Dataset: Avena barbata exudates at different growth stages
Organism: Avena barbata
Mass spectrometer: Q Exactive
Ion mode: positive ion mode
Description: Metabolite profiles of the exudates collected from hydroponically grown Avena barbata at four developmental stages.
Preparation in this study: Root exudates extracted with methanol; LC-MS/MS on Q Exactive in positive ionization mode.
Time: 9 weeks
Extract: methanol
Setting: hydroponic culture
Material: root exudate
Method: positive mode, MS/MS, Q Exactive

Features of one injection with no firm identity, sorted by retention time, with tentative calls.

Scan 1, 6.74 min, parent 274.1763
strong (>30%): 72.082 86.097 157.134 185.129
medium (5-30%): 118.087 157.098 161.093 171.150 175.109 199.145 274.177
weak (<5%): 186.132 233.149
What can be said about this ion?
By mass alone: 161.093 C6H13N2O3+, 157.134 C8H17N2O+, 157.098 C7H13N2O2+, 118.087 C5H12NO2+, 86.097 C5H12N+, 72.082 C4H10N+.

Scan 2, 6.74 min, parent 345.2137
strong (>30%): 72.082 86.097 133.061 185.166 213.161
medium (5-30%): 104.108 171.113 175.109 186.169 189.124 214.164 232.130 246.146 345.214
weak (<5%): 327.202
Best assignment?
By mass alone: 104.108 C5H14NO+, 86.097 C5H12N+, 72.082 C4H10N+.

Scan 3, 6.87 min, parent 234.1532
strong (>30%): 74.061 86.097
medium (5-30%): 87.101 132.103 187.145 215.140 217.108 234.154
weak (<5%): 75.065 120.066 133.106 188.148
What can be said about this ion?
Tentatively Ile-Thr, CCC(C)C(N)C(=O)NC(C(=O)O)C(C)O or a related isomer (C10H20N2O4, [M+H]+). Likely class: Carboxylic acids and derivatives. What was isolated is the M+1 isotope of that ion.

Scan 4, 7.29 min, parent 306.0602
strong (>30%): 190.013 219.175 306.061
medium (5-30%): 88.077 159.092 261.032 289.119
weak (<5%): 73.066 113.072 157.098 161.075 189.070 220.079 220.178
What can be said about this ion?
By mass alone: 88.077 C4H10NO+.

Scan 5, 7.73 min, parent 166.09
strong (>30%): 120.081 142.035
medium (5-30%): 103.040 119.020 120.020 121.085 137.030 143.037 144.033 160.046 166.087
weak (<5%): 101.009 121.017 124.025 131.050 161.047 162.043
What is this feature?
Not annotated.

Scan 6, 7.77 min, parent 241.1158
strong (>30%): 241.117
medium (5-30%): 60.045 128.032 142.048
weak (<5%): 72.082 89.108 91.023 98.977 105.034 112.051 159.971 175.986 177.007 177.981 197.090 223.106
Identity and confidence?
By mass alone: 89.108 C4H13N2+, 72.082 C4H10N+, 60.045 C2H6NO+.

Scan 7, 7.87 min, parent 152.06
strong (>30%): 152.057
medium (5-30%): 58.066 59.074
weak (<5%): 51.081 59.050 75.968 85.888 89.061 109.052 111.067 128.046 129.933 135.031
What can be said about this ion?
By mass alone: 89.061 C4H9O2+.

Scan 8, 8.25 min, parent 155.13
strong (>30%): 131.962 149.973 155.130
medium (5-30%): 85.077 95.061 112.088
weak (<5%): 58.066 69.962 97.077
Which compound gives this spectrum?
By mass alone: 97.077 C5H9N2+, 95.061 C5H7N2+, 85.077 C4H9N2+.

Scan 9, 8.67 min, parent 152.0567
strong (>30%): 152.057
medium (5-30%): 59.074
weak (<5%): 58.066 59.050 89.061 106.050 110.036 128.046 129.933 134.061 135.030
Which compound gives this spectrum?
By mass alone: 106.050 C3H8NO3+, 89.061 C4H9O2+.

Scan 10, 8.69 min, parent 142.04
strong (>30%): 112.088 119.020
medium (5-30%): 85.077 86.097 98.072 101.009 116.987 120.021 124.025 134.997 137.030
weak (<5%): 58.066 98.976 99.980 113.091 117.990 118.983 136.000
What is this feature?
No confident match or formula.

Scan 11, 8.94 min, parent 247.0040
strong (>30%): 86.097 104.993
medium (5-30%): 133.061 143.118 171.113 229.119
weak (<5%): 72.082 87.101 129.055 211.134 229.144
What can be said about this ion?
No annotation.

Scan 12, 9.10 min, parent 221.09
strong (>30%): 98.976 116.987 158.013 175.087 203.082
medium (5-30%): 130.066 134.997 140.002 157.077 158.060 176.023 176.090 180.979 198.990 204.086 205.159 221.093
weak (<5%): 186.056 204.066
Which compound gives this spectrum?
No annotation.

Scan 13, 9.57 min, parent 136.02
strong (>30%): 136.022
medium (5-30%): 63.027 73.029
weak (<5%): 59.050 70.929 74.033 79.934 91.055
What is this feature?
By mass alone: 73.029 C3H5O2+, 59.050 C3H7O+.

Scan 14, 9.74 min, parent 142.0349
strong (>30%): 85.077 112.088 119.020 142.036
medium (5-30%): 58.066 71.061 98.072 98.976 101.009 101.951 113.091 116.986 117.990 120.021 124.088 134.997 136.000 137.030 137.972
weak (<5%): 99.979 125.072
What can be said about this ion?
By mass alone: 71.061 C3H7N2+.

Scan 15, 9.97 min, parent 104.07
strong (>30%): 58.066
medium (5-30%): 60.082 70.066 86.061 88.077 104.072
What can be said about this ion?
By mass alone: 88.077 C4H10NO+, 86.061 C4H8NO+, 70.066 C4H8N+.

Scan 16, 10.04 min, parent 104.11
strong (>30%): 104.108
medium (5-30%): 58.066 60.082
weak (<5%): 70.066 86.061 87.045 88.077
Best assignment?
By mass alone: 88.077 C4H10NO+.

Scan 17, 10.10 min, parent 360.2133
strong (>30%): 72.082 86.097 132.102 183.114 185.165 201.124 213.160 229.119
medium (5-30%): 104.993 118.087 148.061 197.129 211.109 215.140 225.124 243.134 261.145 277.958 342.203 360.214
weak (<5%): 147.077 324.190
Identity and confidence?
By mass alone: 132.102 C6H14NO2+, 118.087 C5H12NO2+, 86.097 C5H12N+, 72.082 C4H10N+.

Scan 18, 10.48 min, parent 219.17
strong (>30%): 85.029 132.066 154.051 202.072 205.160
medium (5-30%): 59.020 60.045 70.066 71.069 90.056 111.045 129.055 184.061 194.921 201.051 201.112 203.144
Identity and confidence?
By mass alone: 132.066 C5H10NO3+, 90.056 C3H8NO2+, 70.066 C4H8N+, 60.045 C2H6NO+.

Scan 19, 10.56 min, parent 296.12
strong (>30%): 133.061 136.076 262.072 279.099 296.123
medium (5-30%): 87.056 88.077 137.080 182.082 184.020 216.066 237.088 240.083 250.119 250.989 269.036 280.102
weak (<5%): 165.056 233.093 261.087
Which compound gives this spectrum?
By mass alone: 88.077 C4H10NO+, 87.056 C3H7N2O+.

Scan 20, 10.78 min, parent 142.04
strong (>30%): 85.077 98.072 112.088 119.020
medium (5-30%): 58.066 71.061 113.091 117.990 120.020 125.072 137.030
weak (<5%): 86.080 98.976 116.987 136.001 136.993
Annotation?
Not annotated.

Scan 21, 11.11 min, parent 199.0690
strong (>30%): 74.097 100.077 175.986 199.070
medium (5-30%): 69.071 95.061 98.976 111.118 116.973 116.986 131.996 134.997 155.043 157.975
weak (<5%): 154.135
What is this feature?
By mass alone: 100.077 C5H10NO+, 74.097 C4H12N+.

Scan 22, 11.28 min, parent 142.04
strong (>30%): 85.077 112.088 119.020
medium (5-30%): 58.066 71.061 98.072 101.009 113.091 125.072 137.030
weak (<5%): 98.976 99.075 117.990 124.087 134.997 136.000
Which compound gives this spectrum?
Not annotated.
